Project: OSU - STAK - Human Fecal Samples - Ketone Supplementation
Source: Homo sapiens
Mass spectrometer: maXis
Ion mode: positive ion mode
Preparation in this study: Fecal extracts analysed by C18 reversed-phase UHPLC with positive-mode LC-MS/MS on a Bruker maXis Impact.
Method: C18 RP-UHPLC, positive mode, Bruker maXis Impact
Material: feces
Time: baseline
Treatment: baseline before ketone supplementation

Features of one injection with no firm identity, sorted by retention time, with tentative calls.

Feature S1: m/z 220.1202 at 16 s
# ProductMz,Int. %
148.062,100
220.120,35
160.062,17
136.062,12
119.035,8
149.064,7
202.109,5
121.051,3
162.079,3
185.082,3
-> [M+H]+ of C10H13N5O; best candidate, uncertain: Zeatin, CC(=CCNc1nc[nH]c2ncnc1-2)CO. Class: Imidazopyrimidines.
Peak assignments: 119.035 = C5H3N4+ | 136.062 = C5H6N5+ | 148.062 = C6H6N5+ | 160.062 = C7H6N5+ | 202.109 = C10H12N5+ | 220.120 = C10H14N5O+ (precursor)
Candidates for C10H13N5O [M+H]+, with the chance of each: Zeatin, CC(=CCNc1nc[nH]c2ncnc1-2)CO (58%) | 3-ethyl-1-(7H-purin-6-yl)azetidin-3-ol, CCC1(O)CN(c2ncnc3nc[nH]c23)C1 (9%) | something else (33%)

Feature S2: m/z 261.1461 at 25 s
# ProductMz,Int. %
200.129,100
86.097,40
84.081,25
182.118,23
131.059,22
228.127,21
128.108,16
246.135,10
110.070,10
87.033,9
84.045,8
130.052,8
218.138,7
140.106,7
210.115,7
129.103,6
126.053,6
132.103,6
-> Best ion formula, uncertain: C11H21N2O5+.
Peak assignments: 84.045 = C4H6NO+ | 84.081 = C5H10N+ | 86.097 = C5H12N+ | 128.108 = C7H14NO+ | 129.103 = C6H13N2O+ | 132.103 = C6H14NO2+ | 140.106 = C8H14NO+ | 182.118 = C10H16NO2+ | 200.129 = C10H18NO3+ | 218.138 = C10H20NO4+

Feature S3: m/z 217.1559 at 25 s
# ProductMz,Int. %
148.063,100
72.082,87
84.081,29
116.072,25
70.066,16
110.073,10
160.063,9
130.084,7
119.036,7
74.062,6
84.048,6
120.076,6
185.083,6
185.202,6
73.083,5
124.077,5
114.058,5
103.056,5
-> Likely formula C10H20N2O3 ([M+H]+, ion C10H21N2O3+). Class: Carboxylic acids and derivatives. A better scan would help confirm this.
Peak assignments: 70.066 = C4H8N+ | 72.082 = C4H10N+ | 84.081 = C5H10N+ | 103.056 = C8H7+ | 124.077 = C7H10NO+

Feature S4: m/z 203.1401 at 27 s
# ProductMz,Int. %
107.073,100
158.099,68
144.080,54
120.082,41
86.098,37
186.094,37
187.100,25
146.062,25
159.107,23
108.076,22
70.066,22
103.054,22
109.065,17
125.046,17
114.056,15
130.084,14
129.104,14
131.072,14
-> Composition C9H19N2O3+; not identified further. A better scan would help confirm this. Some main peaks are unassigned, so the spectrum may be mixed.

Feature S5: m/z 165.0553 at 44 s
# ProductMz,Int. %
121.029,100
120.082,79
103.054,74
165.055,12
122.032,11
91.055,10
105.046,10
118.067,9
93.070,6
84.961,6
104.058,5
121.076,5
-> Precursor loses C2H2O3 to 91.055. Low-mass fragments fit 93.070 C7H9+, 91.055 C7H7+.

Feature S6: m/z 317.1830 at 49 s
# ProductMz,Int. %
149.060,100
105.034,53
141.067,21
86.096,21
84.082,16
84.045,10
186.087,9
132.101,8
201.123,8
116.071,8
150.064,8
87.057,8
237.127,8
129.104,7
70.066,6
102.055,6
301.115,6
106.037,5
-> Low-mass fragments fit 129.104 C6H13N2O+, 116.071 C5H10NO2+, 102.055 C4H8NO2+, 87.057 C3H7N2O+, 86.096 C5H12N+, 84.082 C5H10N+, 84.045 C4H6NO+, 70.066 C4H8N+. Possible markers: 86.096 (leucine or isoleucine immonium), 84.082 (lysine or pipecolate immonium). Tentative formulas, best first: C13H25N4O5+, score 0.15.

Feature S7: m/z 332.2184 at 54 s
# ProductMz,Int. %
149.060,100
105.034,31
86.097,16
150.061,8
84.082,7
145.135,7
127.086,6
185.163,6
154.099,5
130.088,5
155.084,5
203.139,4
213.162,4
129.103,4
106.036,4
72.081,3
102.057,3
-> Best ion formula, uncertain: C15H30N3O5+. A better scan would help confirm this.
Peak assignments: 84.082 = C5H10N+ | 86.097 = C5H12N+ | 105.034 = C7H5O+ | 127.086 = C6H11N2O+ | 145.135 = C7H17N2O+ | 149.060 = C9H9O2+ | 155.084 = C12H11+

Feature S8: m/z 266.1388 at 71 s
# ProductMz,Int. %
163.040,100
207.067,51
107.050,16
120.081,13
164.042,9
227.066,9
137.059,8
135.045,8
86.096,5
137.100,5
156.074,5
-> [M]+ of C14H20NO4; best candidate, uncertain: Caffeoylcholine, C[N+](C)(C)CCOC(=O)C=Cc1ccc(O)c(O)c1. Class: Cinnamic acids and derivatives.
Peak assignments: 86.096 = C5H12N+ | 107.050 = C7H7O+ | 120.081 = C8H10N+ | 135.045 = C8H7O2+ | 137.059 = C8H9O2+ | 163.040 = C9H7O3+ | 207.067 = C11H11O4+
Candidates for C14H20NO4 [M]+, with the chance of each: Caffeoylcholine, C[N+](C)(C)CCOC(=O)C=Cc1ccc(O)c(O)c1 (66%) | something else (34%)

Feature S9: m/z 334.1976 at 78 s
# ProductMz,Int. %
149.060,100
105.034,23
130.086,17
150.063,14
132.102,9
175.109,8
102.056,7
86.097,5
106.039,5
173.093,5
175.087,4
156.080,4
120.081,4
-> Low-mass fragments fit 102.056 C4H8NO2+, 86.097 C5H12N+. Tentative formulas, best first: C14H28N3O6+, score 0.47.

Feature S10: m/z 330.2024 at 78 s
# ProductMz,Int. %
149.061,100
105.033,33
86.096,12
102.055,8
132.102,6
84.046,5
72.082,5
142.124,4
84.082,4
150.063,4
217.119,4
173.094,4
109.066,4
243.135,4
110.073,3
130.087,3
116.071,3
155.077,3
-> Low-mass fragments fit 102.055 C4H8NO2+, 86.096 C5H12N+. Tentative formulas, best first: C15H28N3O5+, score 0.12.

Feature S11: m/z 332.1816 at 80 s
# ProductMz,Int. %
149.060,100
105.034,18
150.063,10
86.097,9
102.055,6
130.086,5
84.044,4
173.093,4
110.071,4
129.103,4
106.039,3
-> Likely formula C14H25N3O6 ([M+H]+, ion C14H26N3O6+). A better scan would help confirm this.
Peak assignments: 84.044 = C4H6NO+ | 86.097 = C5H12N+ | 102.055 = C4H8NO2+ | 105.034 = C7H5O+ | 130.086 = C6H12NO2+ | 149.060 = C9H9O2+ | 173.093 = C7H13N2O3+

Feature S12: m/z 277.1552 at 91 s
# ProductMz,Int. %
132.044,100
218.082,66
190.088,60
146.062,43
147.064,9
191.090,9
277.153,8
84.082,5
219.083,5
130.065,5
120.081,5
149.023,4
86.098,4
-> Best ion formula, uncertain: C15H21N2O3+.
Peak assignments: 84.082 = C5H10N+ | 86.098 = C5H12N+ | 120.081 = C8H10N+ | 130.065 = C9H8N+ | 132.044 = C8H6NO+ | 146.062 = C9H8NO+ | 149.023 = C8H5O3+ | 190.088 = C11H12NO2+ | 218.082 = C12H12NO3+ | 277.153 = C15H21N2O3+ (precursor)
Candidates for C15H21N2O3 [M]+, with the chance of each: C[N+](C)(C)CCOC(=O)CC1C(=O)Nc2ccccc21 (in silico) (13%) | something else (87%)

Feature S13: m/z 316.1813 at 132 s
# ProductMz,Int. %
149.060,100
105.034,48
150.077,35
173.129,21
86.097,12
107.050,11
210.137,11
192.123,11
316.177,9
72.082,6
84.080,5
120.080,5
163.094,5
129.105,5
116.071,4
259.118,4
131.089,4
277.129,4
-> Low-mass fragments fit 86.097 C5H12N+, 84.080 C5H10N+, 72.082 C4H10N+.

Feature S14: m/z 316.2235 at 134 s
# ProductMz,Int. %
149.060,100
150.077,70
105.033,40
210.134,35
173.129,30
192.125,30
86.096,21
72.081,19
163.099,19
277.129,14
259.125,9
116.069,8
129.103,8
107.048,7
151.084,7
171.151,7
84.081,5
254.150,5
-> Low-mass fragments fit 86.096 C5H12N+, 84.081 C5H10N+, 72.081 C4H10N+. Possible markers: 86.096 (leucine or isoleucine immonium).

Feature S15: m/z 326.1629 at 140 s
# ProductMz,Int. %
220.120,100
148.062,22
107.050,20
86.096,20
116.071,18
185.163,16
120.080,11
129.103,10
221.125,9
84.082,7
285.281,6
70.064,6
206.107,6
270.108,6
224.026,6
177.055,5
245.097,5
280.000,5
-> Best ion formula, uncertain: C17H20N5O2+.
Peak assignments: 70.064 = C4H8N+ | 84.082 = C5H10N+ | 86.096 = C5H12N+ | 107.050 = C7H7O+ | 116.071 = C5H10NO2+ | 120.080 = C8H10N+ | 129.103 = C6H13N2O+ | 148.062 = C6H6N5+ | 220.120 = C10H14N5O+
Candidates for C17H19N5O2 [M+H]+, with the chance of each: 4-[[[9-(oxan-2-yl)purin-6-yl]amino]methyl]phenol, Oc1ccc(CNc2ncnc3c2ncn3C2CCCCO2)cc1 (43%) | 2-[[[9-(oxan-2-yl)purin-6-yl]amino]methyl]phenol, Oc1ccccc1CNc1ncnc2c1ncn2C1CCCCO1 (3%) | something else (54%)

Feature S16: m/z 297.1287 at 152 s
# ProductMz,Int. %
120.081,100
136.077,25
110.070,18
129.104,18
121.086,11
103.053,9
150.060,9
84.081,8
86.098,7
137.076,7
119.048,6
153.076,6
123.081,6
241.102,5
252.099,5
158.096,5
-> Tentatively H-Phe-Met-OH, CSCCC(NC(=O)C(N)Cc1ccccc1)C(=O)O or a related isomer (C14H20N2O3S, [M+H]+). Class: Carboxylic acids and derivatives.
Peak assignments: 84.081 = C5H10N+ | 86.098 = C5H12N+ | 120.081 = C8H10N+ | 123.081 = C8H11O+ | 136.077 = C8H10NO+ | 150.060 = C5H12NO2S+ | 158.096 = C11H12N+ | 241.102 = C11H17N2O2S+
Candidates for C14H20N2O3S [M+H]+, with the chance of each: H-Phe-Met-OH, CSCCC(NC(=O)C(N)Cc1ccccc1)C(=O)O (69%) | something else (31%)

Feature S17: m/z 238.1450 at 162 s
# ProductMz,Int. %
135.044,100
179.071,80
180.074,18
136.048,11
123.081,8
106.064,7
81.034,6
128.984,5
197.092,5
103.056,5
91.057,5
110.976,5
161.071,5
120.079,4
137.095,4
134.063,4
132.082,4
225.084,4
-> Likely formula C13H20NO3 ([M]+, ion C13H20NO3+).
Peak assignments: 81.034 = C5H5O+ | 103.056 = C8H7+ | 106.064 = C7H8N+ | 123.081 = C8H11O+ | 135.044 = C8H7O2+ | 179.071 = C10H11O3+
Candidates for C13H20NO3 [M]+, with the chance of each: 2-(4-methoxybenzoyl)oxyethyl-trimethylazanium, COc1ccc(C(=O)OCC[N+](C)(C)C)cc1 (35%) | 2-(2-methoxybenzoyl)oxyethyl-trimethylazanium, COc1ccccc1C(=O)OCC[N+](C)(C)C (27%) | something else (38%)

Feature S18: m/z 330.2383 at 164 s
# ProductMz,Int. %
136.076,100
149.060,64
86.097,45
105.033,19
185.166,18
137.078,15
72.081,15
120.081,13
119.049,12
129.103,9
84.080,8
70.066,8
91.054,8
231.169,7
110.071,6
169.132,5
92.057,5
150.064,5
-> Best ion formula, uncertain: C16H32N3O4+.
Peak assignments: 70.066 = C4H8N+ | 72.081 = C4H10N+ | 84.080 = C5H10N+ | 86.097 = C5H12N+ | 91.054 = C7H7+ | 105.033 = C7H5O+ | 110.071 = C5H8N3+ | 119.049 = C8H7O+ | 120.081 = C8H10N+ | 129.103 = C6H13N2O+ | 136.076 = C8H10NO+ | 149.060 = C9H9O2+ | 185.166 = C10H21N2O+ | 231.169 = C11H23N2O3+

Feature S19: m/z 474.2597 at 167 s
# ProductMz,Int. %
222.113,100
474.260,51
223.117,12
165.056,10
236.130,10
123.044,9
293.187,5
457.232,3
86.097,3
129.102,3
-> Likely Di-dihydrocaffeoyl spermidine, O=C(CCc1ccc(O)c(O)c1)NCCCCNCCCNC(=O)CCc1ccc(O)c(O)c1 (C25H35N3O6, [M+H]+). Class: Phenols.
Peak assignments: 123.044 = C7H7O2+ | 165.056 = C9H9O3+ | 222.113 = C12H16NO3+ | 236.130 = C13H18NO3+ | 293.187 = C16H25N2O3+ | 474.260 = C25H36N3O6+ (precursor)
Candidates for C25H35N3O6 [M+H]+, with the chance of each: Di-dihydrocaffeoyl spermidine, O=C(CCc1ccc(O)c(O)c1)NCCCCNCCCNC(=O)CCc1ccc(O)c(O)c1 (79%) | NCCCCN(CCCNC(=O)CCc1ccc(O)c(O)c1)C(=O)CCc1ccc(O)c(O)c1 (6%) | NCCCNCCCCN(C(=O)CCc1ccc(O)c(O)c1)C(=O)CCc1ccc(O)c(O)c1 (3%) | NCCCN(CCCCNC(=O)CCc1ccc(O)c(O)c1)C(=O)CCc1ccc(O)c(O)c1 (3%) | something else (9%)

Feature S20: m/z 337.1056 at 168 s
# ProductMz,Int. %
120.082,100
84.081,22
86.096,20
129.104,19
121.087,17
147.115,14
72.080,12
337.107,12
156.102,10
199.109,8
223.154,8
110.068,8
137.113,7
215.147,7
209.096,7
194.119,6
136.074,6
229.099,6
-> Low-mass fragments fit 120.082 C8H10N+, 86.096 C5H12N+, 84.081 C5H10N+, 72.080 C4H10N+. Possible markers: 120.082 (phenylalanine immonium), 86.096 (leucine or isoleucine immonium), 84.081 (lysine or pipecolate immonium).

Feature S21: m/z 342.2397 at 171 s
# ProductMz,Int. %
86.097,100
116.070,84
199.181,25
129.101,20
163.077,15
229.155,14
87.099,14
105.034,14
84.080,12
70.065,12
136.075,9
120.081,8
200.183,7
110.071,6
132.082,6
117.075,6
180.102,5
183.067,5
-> Tentatively Ile-Ile-Pro, CCC(C)C(N)C(=O)NC(C(=O)N1CCCC1C(=O)O)C(C)CC or a related isomer (C17H31N3O4, [M+H]+). Class: Carboxylic acids and derivatives.
Peak assignments: 70.065 = C4H8N+ | 84.080 = C5H10N+ | 86.097 = C5H12N+ | 105.034 = C7H5O+ | 110.071 = C5H8N3+ | 116.070 = C5H10NO2+ | 120.081 = C8H10N+ | 129.101 = C6H13N2O+ | 132.082 = C9H10N+ | 136.075 = C8H10NO+ | 163.077 = C10H11O2+ | 180.102 = C10H14NO2+ | 183.067 = C9H11O4+ | 199.181 = C11H23N2O+ | 229.155 = C11H21N2O3+
Candidates for C17H31N3O4 [M+H]+, with the chance of each: Ile-Ile-Pro, CCC(C)C(N)C(=O)NC(C(=O)N1CCCC1C(=O)O)C(C)CC (23%) | Ile-Leu-Pro, CCC(C)C(N)C(=O)NC(CC(C)C)C(=O)N1CCCC1C(=O)O (8%) | Leu-Ile-Pro, CCC(C)C(NC(=O)C(N)CC(C)C)C(=O)N1CCCC1C(=O)O (5%) | Leu-Leu-Pro, CC(C)CC(N)C(=O)NC(CC(C)C)C(=O)N1CCCC1C(=O)O (5%) | something else (59%)

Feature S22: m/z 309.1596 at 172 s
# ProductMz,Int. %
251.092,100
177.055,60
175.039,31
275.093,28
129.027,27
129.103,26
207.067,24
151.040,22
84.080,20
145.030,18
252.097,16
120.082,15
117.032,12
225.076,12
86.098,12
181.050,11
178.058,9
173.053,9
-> Low-mass fragments fit 129.103 C6H13N2O+, 120.082 C8H10N+, 84.080 C5H10N+. Possible markers: 120.082 (phenylalanine immonium), 84.080 (lysine or pipecolate immonium).

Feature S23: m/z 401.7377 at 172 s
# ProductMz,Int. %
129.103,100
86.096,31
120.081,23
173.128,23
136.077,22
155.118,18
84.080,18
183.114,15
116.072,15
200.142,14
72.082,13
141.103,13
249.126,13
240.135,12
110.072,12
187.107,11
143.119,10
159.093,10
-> Low-mass fragments fit 120.081 C8H10N+, 116.072 C5H10NO2+, 86.096 C5H12N+, 84.080 C5H10N+, 72.082 C4H10N+. Possible markers: 120.081 (phenylalanine immonium), 86.096 (leucine or isoleucine immonium), 84.080 (lysine or pipecolate immonium).

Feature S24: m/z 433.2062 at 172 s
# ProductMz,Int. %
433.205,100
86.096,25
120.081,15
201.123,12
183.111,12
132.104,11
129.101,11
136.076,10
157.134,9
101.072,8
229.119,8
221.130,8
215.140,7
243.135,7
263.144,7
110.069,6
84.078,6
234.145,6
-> Low-mass fragments fit 120.081 C8H10N+, 101.072 C4H9N2O+, 86.096 C5H12N+. Possible markers: 120.081 (phenylalanine immonium), 86.096 (leucine or isoleucine immonium).

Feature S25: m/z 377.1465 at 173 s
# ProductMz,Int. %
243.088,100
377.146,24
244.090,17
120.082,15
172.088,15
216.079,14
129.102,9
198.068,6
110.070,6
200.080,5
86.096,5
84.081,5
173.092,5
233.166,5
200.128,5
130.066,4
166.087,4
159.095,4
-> Likely Riboflavin, Cc1cc2nc3c(=O)[nH]c(=O)nc-3n(CC(O)C(O)C(O)CO)c2cc1C (C17H20N4O6, [M+H]+). Class: Pteridines and derivatives.
Peak assignments: 84.081 = C5H10N+ | 86.096 = C5H12N+ | 110.070 = C5H8N3+ | 120.082 = C8H10N+ | 129.102 = C6H13N2O+ | 130.066 = C9H8N+ | 172.088 = C10H10N3+ | 233.166 = C14H21N2O+ | 377.146 = C17H21N4O6+ (precursor)
Candidates for C17H20N4O6 [M+H]+, with the chance of each: Riboflavin, Cc1cc2nc3c(=O)[nH]c(=O)nc-3n(CC(O)C(O)C(O)CO)c2cc1C (90%) | something else (10%)
